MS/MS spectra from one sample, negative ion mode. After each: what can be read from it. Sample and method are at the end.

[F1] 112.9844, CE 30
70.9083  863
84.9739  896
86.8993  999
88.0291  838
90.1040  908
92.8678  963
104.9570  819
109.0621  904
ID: Reads as inorganic or metal-containing ion. Confidence 0.65. Retention time: 10.5 min.

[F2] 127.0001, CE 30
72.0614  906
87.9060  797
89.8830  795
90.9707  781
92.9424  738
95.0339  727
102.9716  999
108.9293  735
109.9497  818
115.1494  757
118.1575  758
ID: Reads as inorganic or metal-containing ion. Confidence 0.65. Retention time: 11.1 min.

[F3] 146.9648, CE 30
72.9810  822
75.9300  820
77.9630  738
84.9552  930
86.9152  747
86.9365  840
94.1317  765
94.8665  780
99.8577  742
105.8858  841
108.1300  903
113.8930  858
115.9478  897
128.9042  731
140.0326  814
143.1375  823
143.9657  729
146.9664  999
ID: Reads as inorganic or metal-containing ion. Confidence 0.65. Retention time: 11.1 min.

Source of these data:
Species: Homo sapiens
Mass spectrometer: Thermo Q Exactive HF hybrid Orbitrap
Method: reversed phase C18, negative mode
Material: iPSC-derived cardiomyocytes
Time: 6 days
Mass range: lowmz
Genotype: HADHA knockout
Treatment: fatty acid supplementation
Project: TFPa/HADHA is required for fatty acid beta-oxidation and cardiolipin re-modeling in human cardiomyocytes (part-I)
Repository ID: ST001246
